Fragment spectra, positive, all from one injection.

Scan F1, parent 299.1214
[89.0597, 2] [117.0698, 20](C9H9+) [133.0859, 2] [163.0323, 11](C8H7N2S+) [164.0402, 7] [165.0482, 31](C8H9N2S+) [281.1104, 100](C17H17N2S+ (loss of H2O)) [282.1140, 20] [283.1054, 4] [299.1212, 5](C17H19N2OS+ (precursor))
Assignment: [M+H]+ of C17H18N2OS; best candidate, uncertain: Cc1ccc2nc(SCC(C)(O)c3ccccc3)[nH]c2c1. Likely class: Benzimidazoles. Elutes at 196 s.
Structure candidates for C17H18N2OS [M+H]+, most likely first: 61% Cc1ccc2nc(SCC(C)(O)c3ccccc3)[nH]c2c1; 39% not listed

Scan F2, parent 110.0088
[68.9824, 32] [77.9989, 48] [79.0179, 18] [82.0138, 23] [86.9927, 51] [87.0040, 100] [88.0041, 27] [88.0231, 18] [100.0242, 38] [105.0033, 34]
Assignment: Probably not a sample metabolite as such: magnesium adduct ion, MgC3H4NO2+. Elutes at 208 s.

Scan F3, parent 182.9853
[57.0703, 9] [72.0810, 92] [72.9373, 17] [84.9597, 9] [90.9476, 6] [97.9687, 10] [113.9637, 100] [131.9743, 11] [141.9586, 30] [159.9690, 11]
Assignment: Probably not a sample metabolite as such: iron adduct ion, FeC5H7N2O2+. Elutes at 198 s.

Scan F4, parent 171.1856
[72.0810, 6](C4H10N+ (loss of C6H13N)) [88.9526, 12] [100.1120, 100](C6H14N+ (loss of C4H9N)) [101.1154, 6] [113.1073, 6](C6H13N2+ (loss of C4H10)) [128.1435, 5](C8H18N+ (loss of C2H5N)) [130.9666, 4] [142.1466, 25] [148.9770, 4] [171.1854, 9](C10H23N2+ (precursor))
Assignment: Likely formula C10H22N2 ([M+H]+, ion C10H23N2+). Elutes at 195 s.
Structure candidates for C10H22N2 [M+H]+, most likely first: 17% N,N,N',N'-tetraethylethene-1,2-diamine, CCN(C=CN(CC)CC)CC; 83% not listed

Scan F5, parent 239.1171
[90.9767, 10] [100.1122, 12] [118.0654, 10](C8H8N+) [146.0601, 31](C9H8NO+ (loss of C6H7N)) [147.0680, 31](C9H9NO+•) [160.0758, 9](C10H10NO+ (loss of C5H5N)) [198.0918, 10](C13H12NO+ (loss of C2H3N)) [211.1235, 10](C14H15N2+ (loss of CO)) [216.9513, 7] [239.1176, 100](C15H15N2O+ (precursor))
Assignment: The ion is C15H15N2O+. A better scan would help confirm this. Elutes at 193 s.

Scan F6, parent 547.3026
[126.0219, 100](C2H8NO3S+) [159.1166, 15](C12H15+) [197.1326, 21](C15H17+) [199.1481, 16](C15H19+) [213.1636, 15](C16H21+) [224.0583, 14](C7H14NO5S+) [253.1946, 24](C19H25+) [307.2415, 42] [335.2363, 21] [478.2614, 86]
Assignment: Likely formula C26H43NO8S ([M+NH4]+, ion C26H47N2O8S+). Likely class: Steroids and steroid derivatives. Elutes at 206 s.

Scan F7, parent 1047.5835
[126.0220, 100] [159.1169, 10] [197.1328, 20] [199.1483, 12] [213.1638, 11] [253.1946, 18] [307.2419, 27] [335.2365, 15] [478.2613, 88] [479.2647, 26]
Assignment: By mass alone: 159.1169 C12H15+. Elutes at 205 s.

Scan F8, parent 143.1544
[72.0810, 11](C4H10N+ (loss of C4H9N)) [79.0180, 6] [84.9597, 100] [100.1120, 52](C6H14N+ (loss of C2H5N)) [102.9703, 6] [103.9556, 4] [114.1152, 44] [120.0237, 4] [121.9662, 7] [143.1544, 7](C8H19N2+ (precursor))
Assignment: Likely formula C8H18N2 ([M+H]+, ion C8H19N2+). Elutes at 189 s.

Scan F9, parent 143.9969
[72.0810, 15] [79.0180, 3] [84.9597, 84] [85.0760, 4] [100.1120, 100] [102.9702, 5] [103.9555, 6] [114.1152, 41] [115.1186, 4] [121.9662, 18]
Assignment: Likely inorganic or metal-containing ion. A better scan would help confirm this. Elutes at 211 s.

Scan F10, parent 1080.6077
[126.0220, 100](C2H8NO3S+) [213.1639, 16](C16H21+) [224.0583, 14](C7H14NO5S+) [253.1949, 20](C19H25+) [307.2419, 35] [335.2367, 28] [478.2618, 96] [479.2651, 19] [496.2724, 29](C26H42NO6S+) [514.2817, 15]
Assignment: Best ion formula, uncertain: C52H94N3O16S2+. Likely class: Steroids and steroid derivatives. Another ion of the same compound would help confirm this. Elutes at 206 s.

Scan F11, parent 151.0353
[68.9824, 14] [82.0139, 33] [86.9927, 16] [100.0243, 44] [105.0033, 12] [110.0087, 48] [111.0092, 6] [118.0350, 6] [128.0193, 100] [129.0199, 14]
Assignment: Probably not a sample metabolite as such: magnesium adduct ion, MgC5H7N2O2+. Elutes at 187 s.

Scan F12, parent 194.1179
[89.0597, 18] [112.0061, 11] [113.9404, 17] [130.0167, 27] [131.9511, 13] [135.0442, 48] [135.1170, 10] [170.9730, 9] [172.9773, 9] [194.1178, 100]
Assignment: The ion is C11H16NO2+. A better scan would help confirm this. Elutes at 188 s.

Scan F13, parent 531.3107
[126.0220, 100](C2H8NO3S+) [159.1166, 21](C12H15+) [208.0640, 30](C7H14NO4S+) [288.1261, 15](C13H22NO4S+) [317.2264, 18] [335.2360, 39] [353.2470, 20] [460.2524, 17](C26H38NO4S+ (loss of H9NO3)) [462.2671, 16] [478.2632, 16](C26H40NO5S+ (loss of 2 H2O + NH3))
Assignment: Best ion formula, uncertain: C26H47N2O7S+. Likely class: Steroids and steroid derivatives. Elutes at 198 s.
Structure candidates for C26H43NO7S [M+NH4]+, most likely first: 14% CC(CCC(=O)NCCS(=O)(=O)O)C1CCC2C3C(=O)C(O)C4CC(O)CCC4(C)C3CCC12C (in silico); 86% not listed

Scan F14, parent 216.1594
[80.9479, 64] [90.9765, 14] [93.0698, 12](C7H9+) [135.1168, 31](C10H15+ (loss of CH7NO3)) [152.1433, 28](C10H18N+ (loss of CH2O2 + H2O)) [153.1273, 28](C10H17O+ (loss of CH5NO2)) [170.1539, 13](C10H20NO+ (loss of CH2O2)) [180.1384, 24](C11H18NO+ (loss of 2 H2O)) [181.1224, 13](C11H17O2+ (loss of H2O + NH3)) [198.1490, 100](C11H20NO2+ (loss of H2O))
Assignment: Likely formula C11H21NO3 ([M+H]+, ion C11H22NO3+). Elutes at 194 s.
Structure candidates for C11H21NO3 [M+H]+, most likely first: 17% 11-amino-11-oxoundecanoic acid, NC(=O)CCCCCCCCCC(=O)O (in silico); 83% not listed

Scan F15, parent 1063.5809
[126.0220, 88](C2H8NO3S+) [159.1165, 13](C12H15+) [199.1483, 13](C15H19+) [253.1947, 23](C19H25+) [255.2106, 15](C19H27+) [307.2419, 38] [335.2365, 18] [478.2616, 100](C26H40NO5S+) [479.2649, 22] [496.2719, 20]
Assignment: Best ion formula, uncertain: C52H91N2O16S2+. Likely class: Steroids and steroid derivatives. Elutes at 206 s.
Structure candidates for C26H45NO8S [2M+H]+, most likely first: 30% CC(CC(O)C(=O)NCCS(=O)(=O)O)C1CCC2C3C(O)CC4CC(O)CCC4(C)C3CC(O)C12C; 5% CC(CC(O)C(=O)NCCS(=O)(=O)O)C1CC(O)C2C3C(O)CC4CC(O)CCC4(C)C3CCC12C; 65% not listed

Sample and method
Organism: Mus sp.
MS platform: Q Exactive
Sample: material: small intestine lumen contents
Project: Mice GI lumen contents
